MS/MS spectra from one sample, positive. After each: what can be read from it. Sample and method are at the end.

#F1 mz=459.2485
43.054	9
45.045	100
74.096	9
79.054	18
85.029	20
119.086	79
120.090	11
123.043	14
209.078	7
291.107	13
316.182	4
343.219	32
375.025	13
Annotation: Small ions: 119.086 C9H11+, 79.054 C6H7+, 74.096 C4H12N+, 43.054 C3H7+.

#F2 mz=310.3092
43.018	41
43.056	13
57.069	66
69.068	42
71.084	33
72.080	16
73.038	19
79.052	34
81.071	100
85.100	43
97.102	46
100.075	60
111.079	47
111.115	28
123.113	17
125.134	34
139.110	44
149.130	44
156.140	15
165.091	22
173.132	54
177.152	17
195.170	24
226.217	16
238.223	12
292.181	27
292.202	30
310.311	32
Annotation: Tentatively the lipid FA 20:1 amide (C20H39NO, [M+H]+).

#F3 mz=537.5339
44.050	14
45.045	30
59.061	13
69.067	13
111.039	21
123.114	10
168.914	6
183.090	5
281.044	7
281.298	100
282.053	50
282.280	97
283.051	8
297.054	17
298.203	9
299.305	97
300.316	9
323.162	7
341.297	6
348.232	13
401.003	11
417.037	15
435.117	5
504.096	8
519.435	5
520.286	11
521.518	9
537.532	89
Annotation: Likely formula C34H68N2O2 ([M+H]+, ion C34H69N2O2+).

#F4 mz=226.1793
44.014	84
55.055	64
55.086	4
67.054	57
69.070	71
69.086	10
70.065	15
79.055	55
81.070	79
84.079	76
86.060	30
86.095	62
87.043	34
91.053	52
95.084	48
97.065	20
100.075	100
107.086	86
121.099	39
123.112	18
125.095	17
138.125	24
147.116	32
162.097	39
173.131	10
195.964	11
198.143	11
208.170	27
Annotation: Ion formula probably C13H24NO2+.
Peaks:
  44.014 = CH2NO+ loss of C12H22O
  55.055 = C4H7+ loss of C9H17NO2
  67.054 = C5H7+ loss of C8H17NO2
  69.070 = C5H9+ loss of C8H15NO2
  70.065 = C4H8N+ loss of C9H16O2
  79.055 = C6H7+ loss of C7H17NO2
  81.070 = C6H9+ loss of C7H15NO2
  86.060 = C4H8NO+ loss of C9H16O
  87.043 = C4H7O2+ loss of C9H17N
  91.053 = C7H7+ loss of C6H17NO2
  97.065 = C6H9O+ loss of C7H15NO
  100.075 = C5H10NO+ loss of C8H14O
  107.086 = C8H11+ loss of C5H13NO2
  125.095 = C8H13O+ loss of C5H11NO
  208.170 = C13H22NO+ loss of H2O

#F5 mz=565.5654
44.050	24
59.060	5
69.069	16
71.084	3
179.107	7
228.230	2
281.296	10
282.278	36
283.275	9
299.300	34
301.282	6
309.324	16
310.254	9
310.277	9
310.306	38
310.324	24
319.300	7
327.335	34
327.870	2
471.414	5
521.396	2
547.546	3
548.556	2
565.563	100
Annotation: Ion formula probably C36H73N2O2+.
Peaks:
  44.050 = C2H6N+
  59.060 = C2H7N2+
  69.069 = C5H9+
  71.084 = C5H11+
  179.107 = C11H15O2+
  281.296 = C18H37N2+
  282.278 = C18H36NO+
  283.275 = C17H35N2O+
  309.324 = C20H41N2+
  327.335 = C20H43N2O+
  565.563 = C36H73N2O2+ (precursor)
Ranked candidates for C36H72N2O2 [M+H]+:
  N-[2-(hexadecanoylamino)ethyl]octadecanamide, CCCCCCCCCCCCCCCCCC(=O)NCCNC(=O)CCCCCCCCCCCCCCC, p=0.44
  N-[4-(hexadecanoylamino)butyl]hexadecanamide, CCCCCCCCCCCCCCCC(=O)NCCCCNC(=O)CCCCCCCCCCCCCCC, p=0.04
  other, p=0.52

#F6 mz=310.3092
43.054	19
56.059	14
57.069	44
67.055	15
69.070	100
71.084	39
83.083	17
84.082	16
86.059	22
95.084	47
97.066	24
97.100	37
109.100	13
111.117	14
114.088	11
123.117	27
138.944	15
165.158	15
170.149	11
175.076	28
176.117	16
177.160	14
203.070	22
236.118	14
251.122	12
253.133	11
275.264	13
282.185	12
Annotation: The ion is C20H40NO+. May be an in-source fragment.

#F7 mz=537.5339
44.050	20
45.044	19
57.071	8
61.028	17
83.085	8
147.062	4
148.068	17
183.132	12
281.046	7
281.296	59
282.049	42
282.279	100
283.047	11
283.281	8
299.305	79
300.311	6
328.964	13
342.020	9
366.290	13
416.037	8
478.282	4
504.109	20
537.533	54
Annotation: Likely formula C34H68N2O2 ([M+H]+, ion C34H69N2O2+). Class: Fatty Acyls.
Peaks:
  57.071 = C4H9+
  61.028 = C2H5O2+
  83.085 = C6H11+
  281.296 = C18H37N2+
  282.279 = C18H36NO+
  299.305 = C18H39N2O+
  537.533 = C34H69N2O2+ (precursor)
Ranked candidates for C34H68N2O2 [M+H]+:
  N-[2-(hexadecanoylamino)ethyl]hexadecanamide, CCCCCCCCCCCCCCCC(=O)NCCNC(=O)CCCCCCCCCCCCCCC, p=0.31
  2-hexyl-N-[2-(2-hexyldecanoylamino)ethyl]decanamide, CCCCCCCCC(CCCCCC)C(=O)NCCNC(=O)C(CCCCCC)CCCCCCCC, p=0.07
  other, p=0.62

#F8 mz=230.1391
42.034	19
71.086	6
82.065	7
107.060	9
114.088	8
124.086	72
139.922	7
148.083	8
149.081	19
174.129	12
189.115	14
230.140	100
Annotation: Ion formula probably C12H16N5+. The call may need more than this one scan.
Peaks:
  42.034 = C2H4N+ loss of C10H12N4
  71.086 = C5H11+ loss of C7H5N5
  82.065 = C5H8N+ loss of C7H8N4
  107.060 = C6H7N2+ loss of C6H9N3
  124.086 = C6H10N3+ loss of C6H6N2
  230.140 = C12H16N5+ (precursor)

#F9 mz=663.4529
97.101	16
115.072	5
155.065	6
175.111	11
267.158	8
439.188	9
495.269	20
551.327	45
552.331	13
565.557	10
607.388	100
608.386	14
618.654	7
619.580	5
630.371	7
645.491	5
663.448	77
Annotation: Mass differences fit C4H8 to 607.388. Small ions: 97.101 C7H13+. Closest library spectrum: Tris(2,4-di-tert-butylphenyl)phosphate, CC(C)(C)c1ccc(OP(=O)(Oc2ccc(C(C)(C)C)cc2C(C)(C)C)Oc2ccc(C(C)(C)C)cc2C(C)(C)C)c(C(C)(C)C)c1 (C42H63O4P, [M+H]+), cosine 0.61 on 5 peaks; too weak to name it.

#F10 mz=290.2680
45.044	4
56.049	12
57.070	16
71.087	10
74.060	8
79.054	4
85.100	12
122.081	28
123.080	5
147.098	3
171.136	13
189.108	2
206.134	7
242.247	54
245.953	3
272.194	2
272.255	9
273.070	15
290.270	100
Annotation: Likely formula C16H35NO3 ([M+H]+, ion C16H36NO3+).
Peaks:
  56.049 = C3H6N+
  57.070 = C4H9+
  74.060 = C3H8NO+
  79.054 = C6H7+
  85.100 = C6H13+
  122.081 = C4H12NO3+ loss of C12H24
  123.080 = C8H11O+ loss of C8H25NO2
  242.247 = C15H32NO+ loss of CH4O2
  290.270 = C16H36NO3+ (precursor)
Ranked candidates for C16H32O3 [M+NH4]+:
  hydroxyhexadecanoate, CCCCCCCCCCCCCCC(O)C(=O)O, p=0.15
  other, p=0.85

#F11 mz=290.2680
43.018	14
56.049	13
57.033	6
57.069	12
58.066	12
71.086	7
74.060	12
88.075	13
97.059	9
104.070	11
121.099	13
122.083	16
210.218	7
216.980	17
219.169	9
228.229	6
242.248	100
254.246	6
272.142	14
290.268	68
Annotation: Likely formula C16H35NO3 ([M+H]+, ion C16H36NO3+).
Peaks:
  43.018 = C2H3O+
  56.049 = C3H6N+
  57.033 = C3H5O+
  58.066 = C3H8N+
  71.086 = C5H11+
  74.060 = C3H8NO+
  88.075 = C4H10NO+
  104.070 = C4H10NO2+ loss of C12H26O
  242.248 = C15H32NO+ loss of CH4O2
  290.268 = C16H36NO3+ (precursor)
Ranked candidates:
  hydroxyhexadecanoate, CCCCCCCCCCCCCCC(O)C(=O)O as [M+NH4]+, p=0.07
  16-hydroxypalmitic acid, O=C(O)CCCCCCCCCCCCCCCO as [M+NH4]+, p=0.03
  N,N-bis(2-hydroxyethyl)dodecan-1-amine oxide, CCCCCCCCCCCC[N+]([O-])(CCO)CCO as [M+H]+, p=0.03
  other, p=0.87

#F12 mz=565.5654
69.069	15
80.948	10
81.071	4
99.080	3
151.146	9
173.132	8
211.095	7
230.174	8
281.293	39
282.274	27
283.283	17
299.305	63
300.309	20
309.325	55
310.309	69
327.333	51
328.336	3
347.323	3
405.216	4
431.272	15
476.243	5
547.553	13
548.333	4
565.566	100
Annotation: Ion formula probably C36H73N2O2+. The call may need more than this one scan.
Peaks:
  69.069 = C5H9+
  81.071 = C6H9+
  99.080 = C6H11O+
  173.132 = C13H17+
  299.305 = C18H39N2O+
  309.325 = C20H41N2+
  310.309 = C20H40NO+
  547.553 = C36H71N2O+ loss of H2O
  565.566 = C36H73N2O2+ (precursor)
Ranked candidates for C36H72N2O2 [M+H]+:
  N-[2-(hexadecanoylamino)ethyl]octadecanamide, CCCCCCCCCCCCCCCCCC(=O)NCCNC(=O)CCCCCCCCCCCCCCC, p=0.33
  other, p=0.67

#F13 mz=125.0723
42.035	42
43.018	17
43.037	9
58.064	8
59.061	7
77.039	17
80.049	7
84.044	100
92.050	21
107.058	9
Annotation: Small ions: 92.050 C6H6N+, 84.044 C4H6NO+, 77.039 C6H5+, 43.018 C2H3O+, 42.035 C2H4N+. Commonly read as 84.044 (glutamate or glutamine fragment), though other structures fit.

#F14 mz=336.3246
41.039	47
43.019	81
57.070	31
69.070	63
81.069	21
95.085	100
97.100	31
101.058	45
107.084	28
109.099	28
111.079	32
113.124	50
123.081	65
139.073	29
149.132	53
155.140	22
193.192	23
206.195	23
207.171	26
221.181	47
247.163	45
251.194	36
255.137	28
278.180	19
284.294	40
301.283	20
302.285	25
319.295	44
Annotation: Ion formula probably C22H42NO+. A better scan would help confirm this.

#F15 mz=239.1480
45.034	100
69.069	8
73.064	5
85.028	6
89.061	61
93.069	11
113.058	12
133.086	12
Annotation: [M+H]+ of C10H22O6; best candidate, uncertain: pentaethylene glycol, OCCOCCOCCOCCOCCO. Class: Organooxygen compounds.
Peaks:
  45.034 = C2H5O+ loss of C8H18O5
  69.069 = C5H9+ loss of C5H14O6
  73.064 = C4H9O+ loss of C6H14O5
  85.028 = C4H5O2+ loss of C6H18O4
  93.069 = C7H9+ loss of C3H14O6
  133.086 = C6H13O3+ loss of C4H10O3
Ranked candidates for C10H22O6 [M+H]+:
  pentaethylene glycol, OCCOCCOCCOCCOCCO, p=0.64
  other, p=0.36

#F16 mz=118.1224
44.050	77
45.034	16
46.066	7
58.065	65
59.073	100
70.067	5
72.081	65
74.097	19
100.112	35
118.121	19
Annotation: Likely N,N-Diethylethanolamine, CCN(CC)CCO (C6H15NO, [M+H]+). Class: Organonitrogen compounds.
Peaks:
  44.050 = C2H6N+ loss of C4H10O
  45.034 = C2H5O+ loss of C4H11N
  46.066 = C2H8N+ loss of C4H8O
  58.065 = C3H8N+ loss of C3H8O
  72.081 = C4H10N+ loss of C2H6O
  74.097 = C4H12N+ loss of C2H4O
  100.112 = C6H14N+ loss of H2O
  118.121 = C6H16NO+ (precursor)
Ranked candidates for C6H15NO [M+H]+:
  N,N-Diethylethanolamine, CCN(CC)CCO, p=0.80
  other, p=0.20

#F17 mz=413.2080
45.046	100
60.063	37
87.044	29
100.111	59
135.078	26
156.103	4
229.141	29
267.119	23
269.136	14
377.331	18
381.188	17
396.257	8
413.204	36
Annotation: Small ions: 100.111 C6H14N+, 87.044 C4H7O2+.

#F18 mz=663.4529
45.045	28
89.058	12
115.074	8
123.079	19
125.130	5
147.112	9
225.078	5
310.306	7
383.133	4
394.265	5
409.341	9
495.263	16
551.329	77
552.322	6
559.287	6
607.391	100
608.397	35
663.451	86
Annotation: Ion formula probably C42H64O4P+. The call may need more than this one scan.
Peaks:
  495.263 = C30H40O4P+ loss of C12H24
  551.329 = C34H48O4P+ loss of C8H16
  607.391 = C38H56O4P+ loss of C4H8
  663.451 = C42H64O4P+ (precursor)

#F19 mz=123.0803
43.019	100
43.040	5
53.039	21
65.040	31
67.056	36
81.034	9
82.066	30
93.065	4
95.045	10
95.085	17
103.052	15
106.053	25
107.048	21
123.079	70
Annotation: The ion is C8H11O+. A better scan would help confirm this.

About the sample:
Organism: Homo sapiens
Instrument: 6545 Q-TOF LC/MS
Dataset: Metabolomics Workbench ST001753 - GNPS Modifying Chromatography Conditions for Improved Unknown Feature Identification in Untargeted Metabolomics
Keywords: GNPS
MassIVE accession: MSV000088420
